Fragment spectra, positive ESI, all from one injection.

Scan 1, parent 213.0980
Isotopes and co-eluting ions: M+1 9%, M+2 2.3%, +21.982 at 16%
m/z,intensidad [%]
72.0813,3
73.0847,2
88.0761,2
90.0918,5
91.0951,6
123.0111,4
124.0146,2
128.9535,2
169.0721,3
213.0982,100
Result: Composition C7H18NO4S+; not identified further. What was isolated is the M+1 isotope of that ion. tR 14 s. Collision energy 35.

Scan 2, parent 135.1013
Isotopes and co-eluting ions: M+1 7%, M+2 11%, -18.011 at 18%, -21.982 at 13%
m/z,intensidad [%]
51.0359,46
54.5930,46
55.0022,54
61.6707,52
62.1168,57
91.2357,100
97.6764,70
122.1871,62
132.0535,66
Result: Best ion formula, uncertain: C6H15O3+. Much of the strong signal is not assigned to this ion. tR 15 s. Collision energy 35.

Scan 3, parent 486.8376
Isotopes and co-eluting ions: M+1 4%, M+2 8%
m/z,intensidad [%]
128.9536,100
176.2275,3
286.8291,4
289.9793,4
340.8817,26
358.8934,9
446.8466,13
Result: Reads as inorganic or metal-containing ion. Estimated probability 0.80. tR 18 s. Collision energy 35.

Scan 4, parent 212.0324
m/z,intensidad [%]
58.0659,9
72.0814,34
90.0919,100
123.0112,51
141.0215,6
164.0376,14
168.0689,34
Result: Low-mass fragments fit 72.0814 C4H10N+, 58.0659 C3H8N+. The spectrum may be mixed. tR 21 s. Collision energy 35.

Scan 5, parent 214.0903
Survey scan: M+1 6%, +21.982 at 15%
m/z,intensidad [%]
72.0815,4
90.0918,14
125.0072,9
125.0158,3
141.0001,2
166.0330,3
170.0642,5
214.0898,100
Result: Low-mass fragments fit 90.0918 C4H12NO+, 72.0815 C4H10N+. tR 38 s. Collision energy 35.

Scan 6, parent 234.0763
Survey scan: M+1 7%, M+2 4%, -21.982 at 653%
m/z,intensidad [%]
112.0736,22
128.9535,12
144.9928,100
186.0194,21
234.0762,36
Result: Best ion formula, uncertain: C7H17NNaO4S+. Class: Organic sulfonic acids and derivatives. Estimated probability 0.68. tR 61 s. Collision energy 35.
Assigned peaks: 112.0736 = C4H11NNaO+ (loss of C3H6O3S); 144.9928 = C3H6NaO3S+ (loss of C4H11NO); 234.0762 = C7H17NNaO4S+ precursor
Candidates for C7H17NO4S [M+Na]+, with the chance of each: C[N+](C)(CCO)CCCS(=O)(=O)[O-] (0.30); none of these (0.70)

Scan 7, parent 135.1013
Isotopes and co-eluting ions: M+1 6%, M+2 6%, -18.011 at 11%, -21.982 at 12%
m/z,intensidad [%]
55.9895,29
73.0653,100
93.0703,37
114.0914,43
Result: C6H15O3+; most likely C6H14O3 as [M+H]+. No structure assigned. tR 65 s. Collision energy 35.

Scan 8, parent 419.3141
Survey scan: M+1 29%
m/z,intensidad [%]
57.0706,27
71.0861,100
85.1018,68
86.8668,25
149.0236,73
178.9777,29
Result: C26H43O4+; most likely C26H42O4 as [M+H]+. No structure assigned. Class: Benzene and substituted derivatives. Estimated probability 0.96. tR 68 s. Collision energy 35.
Assigned peaks: 57.0706 = C4H9+; 71.0861 = C5H11+; 85.1018 = C6H13+; 149.0236 = C8H5O3+
Candidates for C26H42O4 [M+H]+, with the chance of each: Diisononyl phthalate, CC(C)CCCCCCOC(=O)c1ccccc1C(=O)OCCCCCCC(C)C (0.30); Bis(3,5,5-trimethylhexyl) phthalate, CC(CCOC(=O)c1ccccc1C(=O)OCCC(C)CC(C)(C)C)CC(C)(C)C (0.05); bis(2,4-dimethylheptyl) benzene-1,2-dicarboxylate, CCCC(C)CC(C)COC(=O)c1ccccc1C(=O)OCC(C)CC(C)CCC (0.03); none of these (0.62)

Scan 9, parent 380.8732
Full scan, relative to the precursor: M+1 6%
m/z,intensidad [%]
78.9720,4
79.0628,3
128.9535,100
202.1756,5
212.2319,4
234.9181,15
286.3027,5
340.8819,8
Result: Reads as inorganic or metal-containing ion. Estimated probability 0.80. tR 91 s. Collision energy 35.

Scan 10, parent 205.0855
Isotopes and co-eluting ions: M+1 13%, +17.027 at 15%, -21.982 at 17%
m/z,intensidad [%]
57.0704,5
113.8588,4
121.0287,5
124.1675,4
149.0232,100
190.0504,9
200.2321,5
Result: Likely Monobutyl phthalate, CCCCOC(=O)c1ccccc1C(=O)O or a close isomer (C12H14O4, [M+H-H2O]+). Class: Benzene and substituted derivatives. Estimated probability 0.85. tR 91 s. Collision energy 35.
Assigned peaks: 57.0704 = C4H9+ (loss of C8H4O3); 121.0287 = C7H5O2+ (loss of C5H8O); 149.0232 = C8H5O3+ (loss of C4H8)
Candidates for C12H14O4 [M+H-H2O]+, with the chance of each: Monobutyl phthalate, CCCCOC(=O)c1ccccc1C(=O)O (0.40); none of these (0.60)

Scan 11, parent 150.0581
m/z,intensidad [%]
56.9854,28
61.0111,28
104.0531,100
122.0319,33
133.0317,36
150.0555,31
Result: C5H12NO2S+; most likely C5H11NO2S as [M+H]+. No structure assigned. Estimated probability 0.88. The spectrum may be mixed. tR 128 s. Collision energy 35.
Assigned peaks: 61.0111 = C2H5S+ (loss of C3H7NO2); 104.0531 = C4H10NS+ (loss of CH2O2); 133.0317 = C5H9O2S+ (loss of NH3)
Candidates for C5H11NO2S [M+H]+, with the chance of each: Methionine, CSCCC(N)C(=O)O (0.44); none of these (0.56)

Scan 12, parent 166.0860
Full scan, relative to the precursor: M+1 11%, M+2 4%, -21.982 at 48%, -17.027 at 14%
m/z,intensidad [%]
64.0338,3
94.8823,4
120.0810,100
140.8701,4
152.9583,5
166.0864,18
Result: C9H12NO2+; most likely C9H11NO2 as [M+H]+. No structure assigned. Estimated probability 0.77. tR 182 s. Collision energy 35.
Assigned peaks: 120.0810 = C8H10N+ (loss of CH2O2); 166.0864 = C9H12NO2+ precursor
Candidates for C9H11NO2 [M+H]+, with the chance of each: Phenylalanine, NC(Cc1ccccc1)C(=O)O (0.11); none of these (0.89)

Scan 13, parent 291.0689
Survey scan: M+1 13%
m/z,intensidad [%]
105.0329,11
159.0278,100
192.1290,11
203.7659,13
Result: Best ion formula, uncertain: C10H12N4NaO5+. Estimated probability 0.54. tR 271 s. Collision energy 70.
Assigned peaks: 105.0329 = C7H5O+ (loss of C3H7N4NaO4); 159.0278 = C5H4N4NaO+ (loss of C5H8O4)
Candidates for C10H12N4O5 [M+Na]+, with the chance of each: Inosine, O=c1nc[nH]c2c1ncn2C1OC(CO)C(O)C1O (0.42); none of these (0.58)

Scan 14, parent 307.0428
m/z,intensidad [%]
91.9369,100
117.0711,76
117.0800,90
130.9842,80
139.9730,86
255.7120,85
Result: Reads as inorganic or metal-containing ion. Estimated probability 0.65. tR 274 s. Collision energy 70.

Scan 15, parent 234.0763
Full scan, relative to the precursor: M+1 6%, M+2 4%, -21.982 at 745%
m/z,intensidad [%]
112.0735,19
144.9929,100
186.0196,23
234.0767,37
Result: Tentatively C[N+](C)(CCO)CCCS(=O)(=O)[O-] (C7H17NO4S, [M+Na]+). Class: Organic sulfonic acids and derivatives. Estimated probability 0.53. tR 307 s. Collision energy 35.
Assigned peaks: 112.0735 = C4H11NNaO+ (loss of C3H6O3S); 144.9929 = C3H6NaO3S+ (loss of C4H11NO); 234.0767 = C7H17NNaO4S+ precursor
Candidates for C7H17NO4S [M+Na]+, with the chance of each: C[N+](C)(CCO)CCCS(=O)(=O)[O-] (0.53); none of these (0.47)

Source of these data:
Source: Mus musculus
MS platform: Thermo Q Exactive Orbitrap
Method: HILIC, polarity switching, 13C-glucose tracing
Genotype: wild type
Material: placenta
This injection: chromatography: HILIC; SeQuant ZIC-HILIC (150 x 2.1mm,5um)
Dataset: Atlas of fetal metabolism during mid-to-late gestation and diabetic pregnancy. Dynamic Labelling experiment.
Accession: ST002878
